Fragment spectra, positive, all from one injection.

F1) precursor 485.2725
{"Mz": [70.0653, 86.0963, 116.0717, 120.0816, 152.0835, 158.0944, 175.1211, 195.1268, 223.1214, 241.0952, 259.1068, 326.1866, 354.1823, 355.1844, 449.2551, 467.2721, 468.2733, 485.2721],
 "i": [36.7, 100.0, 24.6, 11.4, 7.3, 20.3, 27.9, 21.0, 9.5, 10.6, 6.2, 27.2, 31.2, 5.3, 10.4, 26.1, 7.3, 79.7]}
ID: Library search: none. No formula scored well. Low-mass fragments fit 120.0816 C8H10N+, 116.0717 C5H10NO2+, 86.0963 C5H12N+, 70.0653 C4H8N+. Possible markers: 86.0963 (leucine or isoleucine immonium), 70.0653 (proline immonium). RT 2.6 min.

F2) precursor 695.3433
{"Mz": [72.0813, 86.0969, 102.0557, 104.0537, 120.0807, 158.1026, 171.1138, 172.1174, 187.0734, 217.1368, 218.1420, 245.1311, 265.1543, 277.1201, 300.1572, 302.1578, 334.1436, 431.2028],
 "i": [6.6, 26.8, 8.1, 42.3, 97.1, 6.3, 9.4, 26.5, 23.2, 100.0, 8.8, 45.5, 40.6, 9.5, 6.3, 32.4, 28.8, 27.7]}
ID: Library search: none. No formula scored well. Low-mass fragments fit 120.0807 C8H10N+, 102.0557 C4H8NO2+, 86.0969 C5H12N+, 72.0813 C4H10N+. Possible markers: 120.0807 (phenylalanine immonium), 86.0969 (leucine or isoleucine immonium). RT 2.8 min.

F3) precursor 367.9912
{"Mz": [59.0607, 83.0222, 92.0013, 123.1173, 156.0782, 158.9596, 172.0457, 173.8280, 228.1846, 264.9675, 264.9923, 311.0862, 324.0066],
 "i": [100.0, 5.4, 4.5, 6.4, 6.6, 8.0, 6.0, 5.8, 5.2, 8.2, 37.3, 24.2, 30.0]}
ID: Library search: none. No formula scored well. Low-mass fragments fit 123.1173 C9H15+, 59.0607 C2H7N2+. RT 3.0 min.

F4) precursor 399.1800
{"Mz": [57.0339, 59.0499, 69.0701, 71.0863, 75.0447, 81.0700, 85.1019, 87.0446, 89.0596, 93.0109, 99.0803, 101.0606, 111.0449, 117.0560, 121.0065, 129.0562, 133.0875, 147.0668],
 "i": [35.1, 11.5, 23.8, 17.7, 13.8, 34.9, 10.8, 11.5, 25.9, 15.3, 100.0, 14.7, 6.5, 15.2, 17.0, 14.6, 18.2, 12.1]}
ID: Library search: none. No formula scored well. Low-mass fragments fit 111.0449 C6H7O2+, 101.0606 C5H9O2+, 89.0596 C4H9O2+, 87.0446 C4H7O2+, 85.1019 C6H13+, 81.0700 C6H9+, 75.0447 C3H7O2+, 71.0863 C5H11+, 69.0701 C5H9+, 59.0499 C3H7O+, 57.0339 C3H5O+. Possible markers: 89.0596 (polyethylene glycol unit). RT 2.7 min.

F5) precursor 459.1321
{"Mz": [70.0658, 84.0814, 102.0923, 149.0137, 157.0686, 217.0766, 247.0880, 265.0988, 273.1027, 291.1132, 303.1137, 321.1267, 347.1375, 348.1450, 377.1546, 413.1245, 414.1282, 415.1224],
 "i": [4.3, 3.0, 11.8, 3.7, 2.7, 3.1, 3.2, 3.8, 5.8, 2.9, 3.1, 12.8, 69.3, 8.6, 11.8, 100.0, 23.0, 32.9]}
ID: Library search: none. No formula scored well. Precursor loses CH2O2 to 413.1245. Low-mass fragments fit 102.0923 C5H12NO+. RT 2.3 min.

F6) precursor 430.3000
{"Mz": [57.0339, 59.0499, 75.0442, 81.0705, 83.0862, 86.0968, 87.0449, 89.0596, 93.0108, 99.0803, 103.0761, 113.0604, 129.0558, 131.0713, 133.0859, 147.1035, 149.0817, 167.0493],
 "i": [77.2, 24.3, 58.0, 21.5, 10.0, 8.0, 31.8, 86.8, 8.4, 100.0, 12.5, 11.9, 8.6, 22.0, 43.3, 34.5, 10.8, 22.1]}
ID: Ion formula C19H44NO9+; adduct and structure open. Class: Organooxygen compounds. This scan alone may not settle the call. RT 2.6 min.
Assigned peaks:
- 57.0339: C3H5O+
- 59.0499: C3H7O+
- 75.0442: C3H7O2+
- 81.0705: C6H9+
- 83.0862: C6H11+
- 87.0449: C4H7O2+
- 89.0596: C4H9O2+
- 99.0803: C6H11O+
- 103.0761: C5H11O2+
- 113.0604: C6H9O2+
- 129.0558: C6H9O3+
- 131.0713: C6H11O3+
- 133.0859: C6H13O3+
- 149.0817: C6H13O4+

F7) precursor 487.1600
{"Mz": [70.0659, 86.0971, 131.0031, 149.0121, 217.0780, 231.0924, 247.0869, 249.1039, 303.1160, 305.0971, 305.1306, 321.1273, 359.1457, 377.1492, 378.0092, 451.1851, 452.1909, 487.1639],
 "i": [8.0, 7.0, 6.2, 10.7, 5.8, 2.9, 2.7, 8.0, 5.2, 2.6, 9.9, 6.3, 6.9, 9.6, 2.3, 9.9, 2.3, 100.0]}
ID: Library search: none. No formula scored well. Precursor loses HCl to 451.1851. Low-mass fragments fit 86.0971 C5H12N+, 70.0659 C4H8N+. Possible markers: 86.0971 (leucine or isoleucine immonium), 70.0659 (proline immonium). RT 2.3 min.

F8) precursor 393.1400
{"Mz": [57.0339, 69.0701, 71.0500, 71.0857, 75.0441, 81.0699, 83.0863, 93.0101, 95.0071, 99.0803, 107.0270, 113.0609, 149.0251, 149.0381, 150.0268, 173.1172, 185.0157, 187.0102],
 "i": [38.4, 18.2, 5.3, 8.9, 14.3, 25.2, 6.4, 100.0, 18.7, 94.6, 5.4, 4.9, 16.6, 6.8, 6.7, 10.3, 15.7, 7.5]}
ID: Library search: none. No formula scored well. Low-mass fragments fit 83.0863 C6H11+, 81.0699 C6H9+, 75.0441 C3H7O2+, 71.0857 C5H11+, 71.0500 C4H7O+, 69.0701 C5H9+, 57.0339 C3H5O+. RT 2.9 min.

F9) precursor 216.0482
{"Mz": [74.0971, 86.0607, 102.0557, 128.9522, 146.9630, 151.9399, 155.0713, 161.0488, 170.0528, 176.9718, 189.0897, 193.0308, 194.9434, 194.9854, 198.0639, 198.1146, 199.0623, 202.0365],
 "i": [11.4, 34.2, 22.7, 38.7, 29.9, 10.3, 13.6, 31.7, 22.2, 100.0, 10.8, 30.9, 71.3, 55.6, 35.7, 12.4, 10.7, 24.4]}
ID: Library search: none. No formula scored well. Low-mass fragments fit 102.0557 C4H8NO2+, 86.0607 C4H8NO+. RT 3.0 min.

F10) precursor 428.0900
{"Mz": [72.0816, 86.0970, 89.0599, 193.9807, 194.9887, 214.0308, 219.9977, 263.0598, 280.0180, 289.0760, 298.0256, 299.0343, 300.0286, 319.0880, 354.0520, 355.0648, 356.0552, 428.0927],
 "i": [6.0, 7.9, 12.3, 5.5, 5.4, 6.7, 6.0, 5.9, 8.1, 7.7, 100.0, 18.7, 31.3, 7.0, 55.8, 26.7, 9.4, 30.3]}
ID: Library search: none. Formula candidates: C20H18N3O6S+, score 0.13. Low-mass fragments fit 89.0599 C4H9O2+, 86.0970 C5H12N+, 72.0816 C4H10N+. RT 2.3 min.

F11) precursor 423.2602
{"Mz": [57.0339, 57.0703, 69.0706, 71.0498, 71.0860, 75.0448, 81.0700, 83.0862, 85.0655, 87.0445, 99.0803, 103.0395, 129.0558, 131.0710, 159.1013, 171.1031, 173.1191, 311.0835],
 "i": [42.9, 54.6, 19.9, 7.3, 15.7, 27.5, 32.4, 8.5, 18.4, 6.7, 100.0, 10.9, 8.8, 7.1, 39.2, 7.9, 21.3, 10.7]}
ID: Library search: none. No formula scored well. Low-mass fragments fit 103.0395 C4H7O3+, 87.0445 C4H7O2+, 85.0655 C5H9O+, 83.0862 C6H11+, 81.0700 C6H9+, 75.0448 C3H7O2+, 71.0860 C5H11+, 71.0498 C4H7O+, 69.0706 C5H9+, 57.0703 C4H9+, 57.0339 C3H5O+. RT 3.0 min.

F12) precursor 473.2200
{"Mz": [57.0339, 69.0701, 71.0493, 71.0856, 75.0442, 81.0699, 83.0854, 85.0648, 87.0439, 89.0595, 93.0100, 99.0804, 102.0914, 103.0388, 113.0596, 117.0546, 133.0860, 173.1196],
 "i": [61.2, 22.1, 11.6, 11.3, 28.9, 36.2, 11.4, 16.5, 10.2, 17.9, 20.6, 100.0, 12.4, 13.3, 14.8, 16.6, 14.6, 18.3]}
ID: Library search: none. No formula scored well. Low-mass fragments fit 117.0546 C5H9O3+, 103.0388 C4H7O3+, 89.0595 C4H9O2+, 87.0439 C4H7O2+, 83.0854 C6H11+, 81.0699 C6H9+, 75.0442 C3H7O2+, 71.0856 C5H11+, 69.0701 C5H9+, 57.0339 C3H5O+. Possible markers: 89.0595 (polyethylene glycol unit). RT 2.7 min.

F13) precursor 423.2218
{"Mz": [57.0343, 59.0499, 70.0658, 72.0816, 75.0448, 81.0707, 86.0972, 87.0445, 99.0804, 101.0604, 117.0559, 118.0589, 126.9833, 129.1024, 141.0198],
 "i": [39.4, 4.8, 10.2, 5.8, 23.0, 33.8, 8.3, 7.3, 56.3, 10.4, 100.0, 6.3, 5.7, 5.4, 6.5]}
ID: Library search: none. No formula scored well. Low-mass fragments fit 101.0604 C5H9O2+, 87.0445 C4H7O2+, 86.0972 C5H12N+, 81.0707 C6H9+, 75.0448 C3H7O2+, 72.0816 C4H10N+, 70.0658 C4H8N+, 57.0343 C3H5O+. RT 2.6 min.

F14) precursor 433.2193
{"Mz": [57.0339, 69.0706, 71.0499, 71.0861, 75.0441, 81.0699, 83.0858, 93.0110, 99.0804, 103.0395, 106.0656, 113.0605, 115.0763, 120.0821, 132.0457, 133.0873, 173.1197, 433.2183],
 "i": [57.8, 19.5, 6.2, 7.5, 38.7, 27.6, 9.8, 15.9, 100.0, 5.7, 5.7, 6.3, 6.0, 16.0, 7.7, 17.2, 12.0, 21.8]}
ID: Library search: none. No formula scored well. Low-mass fragments fit 115.0763 C6H11O2+, 113.0605 C6H9O2+, 106.0656 C7H8N+, 103.0395 C4H7O3+, 83.0858 C6H11+, 81.0699 C6H9+, 75.0441 C3H7O2+, 71.0861 C5H11+, 71.0499 C4H7O+, 69.0706 C5H9+, 57.0339 C3H5O+. RT 2.7 min.

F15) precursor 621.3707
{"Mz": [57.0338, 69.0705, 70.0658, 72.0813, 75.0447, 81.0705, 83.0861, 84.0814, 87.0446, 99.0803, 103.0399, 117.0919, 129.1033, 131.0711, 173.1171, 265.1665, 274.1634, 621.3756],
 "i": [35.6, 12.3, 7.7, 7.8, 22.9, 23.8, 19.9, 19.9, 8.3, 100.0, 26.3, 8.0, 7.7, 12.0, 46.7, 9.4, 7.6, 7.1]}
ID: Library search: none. No formula scored well. Low-mass fragments fit 129.1033 C6H13N2O+, 117.0919 C6H13O2+, 87.0446 C4H7O2+, 84.0814 C5H10N+, 83.0861 C6H11+, 81.0705 C6H9+, 75.0447 C3H7O2+, 72.0813 C4H10N+, 70.0658 C4H8N+, 69.0705 C5H9+, 57.0338 C3H5O+. Possible markers: 84.0814 (lysine or pipecolate immonium). RT 2.4 min.

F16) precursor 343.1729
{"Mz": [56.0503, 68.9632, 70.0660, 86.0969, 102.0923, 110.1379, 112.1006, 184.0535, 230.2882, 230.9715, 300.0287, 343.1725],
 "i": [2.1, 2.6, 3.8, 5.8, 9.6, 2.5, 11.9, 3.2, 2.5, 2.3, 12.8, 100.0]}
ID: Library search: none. No formula scored well. Low-mass fragments fit 102.0923 C5H12NO+, 86.0969 C5H12N+, 70.0660 C4H8N+, 56.0503 C3H6N+. Possible markers: 86.0969 (leucine or isoleucine immonium), 70.0660 (proline immonium). RT 2.4 min.

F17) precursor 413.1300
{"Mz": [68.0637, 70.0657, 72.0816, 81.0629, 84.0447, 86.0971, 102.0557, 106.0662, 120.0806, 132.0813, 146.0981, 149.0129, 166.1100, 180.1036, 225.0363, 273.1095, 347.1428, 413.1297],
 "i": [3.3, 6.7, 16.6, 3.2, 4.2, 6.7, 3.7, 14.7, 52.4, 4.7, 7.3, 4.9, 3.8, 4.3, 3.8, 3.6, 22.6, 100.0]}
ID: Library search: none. No formula scored well. Low-mass fragments fit 132.0813 C9H10N+, 120.0806 C8H10N+, 106.0662 C7H8N+, 102.0557 C4H8NO2+, 86.0971 C5H12N+, 84.0447 C4H6NO+, 72.0816 C4H10N+, 70.0657 C4H8N+. Possible markers: 120.0806 (phenylalanine immonium). RT 2.3 min.

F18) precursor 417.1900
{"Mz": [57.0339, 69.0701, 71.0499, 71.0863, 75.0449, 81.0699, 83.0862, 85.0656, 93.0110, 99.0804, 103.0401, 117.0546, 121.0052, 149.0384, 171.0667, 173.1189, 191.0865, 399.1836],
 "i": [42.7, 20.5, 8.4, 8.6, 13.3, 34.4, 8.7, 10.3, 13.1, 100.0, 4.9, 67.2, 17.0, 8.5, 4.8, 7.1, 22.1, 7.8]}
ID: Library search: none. No formula scored well. Low-mass fragments fit 117.0546 C5H9O3+, 85.0656 C5H9O+, 83.0862 C6H11+, 81.0699 C6H9+, 75.0449 C3H7O2+, 71.0863 C5H11+, 71.0499 C4H7O+, 69.0701 C5H9+, 57.0339 C3H5O+. RT 2.8 min.

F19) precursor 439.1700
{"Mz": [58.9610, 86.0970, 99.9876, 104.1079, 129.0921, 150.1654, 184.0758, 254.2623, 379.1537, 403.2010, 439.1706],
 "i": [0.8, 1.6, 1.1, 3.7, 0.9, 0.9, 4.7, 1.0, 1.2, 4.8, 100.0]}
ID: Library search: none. No formula scored well. Low-mass fragments fit 129.0921 C7H13O2+, 104.1079 C5H14NO+, 86.0970 C5H12N+. Possible markers: 104.1079 (choline). RT 2.7 min.

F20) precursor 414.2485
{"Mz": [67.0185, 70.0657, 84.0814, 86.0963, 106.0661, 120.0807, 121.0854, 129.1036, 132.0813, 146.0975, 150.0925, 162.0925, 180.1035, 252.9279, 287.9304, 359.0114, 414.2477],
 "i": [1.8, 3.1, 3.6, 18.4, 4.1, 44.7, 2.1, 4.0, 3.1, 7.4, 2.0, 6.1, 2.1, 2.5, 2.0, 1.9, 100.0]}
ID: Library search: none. Formula candidates: C21H36NO7+, score 0.64. Assuming C21H36NO7+: assigned ions: 162.0925 C10H12NO+, 150.0925 C9H12NO+. RT 2.3 min.

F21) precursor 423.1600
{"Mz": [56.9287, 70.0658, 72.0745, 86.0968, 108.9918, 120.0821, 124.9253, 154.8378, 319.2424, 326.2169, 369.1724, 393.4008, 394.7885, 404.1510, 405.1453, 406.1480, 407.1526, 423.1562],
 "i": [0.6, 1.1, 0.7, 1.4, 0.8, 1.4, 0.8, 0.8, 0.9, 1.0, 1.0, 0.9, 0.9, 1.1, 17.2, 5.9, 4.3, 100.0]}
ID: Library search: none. No formula scored well. Low-mass fragments fit 86.0968 C5H12N+, 70.0658 C4H8N+. RT 2.3 min.

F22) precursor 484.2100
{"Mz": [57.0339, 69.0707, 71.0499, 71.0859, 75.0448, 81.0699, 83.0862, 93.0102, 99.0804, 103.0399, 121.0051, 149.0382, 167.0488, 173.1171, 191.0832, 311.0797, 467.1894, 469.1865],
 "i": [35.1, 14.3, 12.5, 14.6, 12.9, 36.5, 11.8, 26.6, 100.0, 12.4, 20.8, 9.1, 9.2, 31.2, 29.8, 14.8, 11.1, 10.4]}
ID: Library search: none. No formula scored well. Low-mass fragments fit 83.0862 C6H11+, 81.0699 C6H9+, 75.0448 C3H7O2+, 71.0859 C5H11+, 71.0499 C4H7O+, 69.0707 C5H9+, 57.0339 C3H5O+. RT 3.0 min.

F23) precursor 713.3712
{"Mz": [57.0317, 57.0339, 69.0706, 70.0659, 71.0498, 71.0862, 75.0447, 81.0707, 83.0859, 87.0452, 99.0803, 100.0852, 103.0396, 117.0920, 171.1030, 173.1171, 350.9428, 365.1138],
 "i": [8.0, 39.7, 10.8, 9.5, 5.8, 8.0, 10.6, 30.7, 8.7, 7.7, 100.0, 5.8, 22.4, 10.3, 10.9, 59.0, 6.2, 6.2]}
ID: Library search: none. No formula scored well. Low-mass fragments fit 117.0920 C6H13O2+, 103.0396 C4H7O3+, 87.0452 C4H7O2+, 83.0859 C6H11+, 81.0707 C6H9+, 75.0447 C3H7O2+, 71.0862 C5H11+, 71.0498 C4H7O+, 70.0659 C4H8N+, 69.0706 C5H9+, 57.0339 C3H5O+. RT 2.8 min.

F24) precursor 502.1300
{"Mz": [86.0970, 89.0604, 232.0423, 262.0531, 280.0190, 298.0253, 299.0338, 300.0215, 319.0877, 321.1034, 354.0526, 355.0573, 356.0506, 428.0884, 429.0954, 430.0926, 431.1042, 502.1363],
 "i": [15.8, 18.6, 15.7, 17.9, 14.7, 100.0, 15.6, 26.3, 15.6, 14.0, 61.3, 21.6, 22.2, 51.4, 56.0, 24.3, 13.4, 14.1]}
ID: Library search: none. No formula scored well. Low-mass fragments fit 89.0604 C4H9O2+, 86.0970 C5H12N+. Possible markers: 89.0604 (polyethylene glycol unit), 86.0970 (leucine or isoleucine immonium). RT 2.3 min.

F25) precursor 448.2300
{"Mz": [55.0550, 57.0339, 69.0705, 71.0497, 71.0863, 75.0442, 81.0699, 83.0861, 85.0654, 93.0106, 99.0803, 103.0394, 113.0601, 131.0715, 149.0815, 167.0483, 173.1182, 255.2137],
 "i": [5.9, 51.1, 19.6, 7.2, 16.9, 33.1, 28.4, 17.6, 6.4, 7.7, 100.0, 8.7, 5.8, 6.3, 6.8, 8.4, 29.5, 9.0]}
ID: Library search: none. Formula candidates: C24H34NO7+, score 0.22. Low-mass fragments fit 103.0394 C4H7O3+, 85.0654 C5H9O+, 83.0861 C6H11+, 81.0699 C6H9+, 75.0442 C3H7O2+, 71.0863 C5H11+, 69.0705 C5H9+, 57.0339 C3H5O+, 55.0550 C4H7+. RT 2.8 min.

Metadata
Sample origin: Homo sapiens
Mass spectrometer: Q Exactive
Preparation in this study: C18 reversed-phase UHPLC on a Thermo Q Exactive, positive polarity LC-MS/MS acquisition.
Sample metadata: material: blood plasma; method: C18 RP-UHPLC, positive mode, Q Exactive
Dataset: ONR HumanStudy
Repository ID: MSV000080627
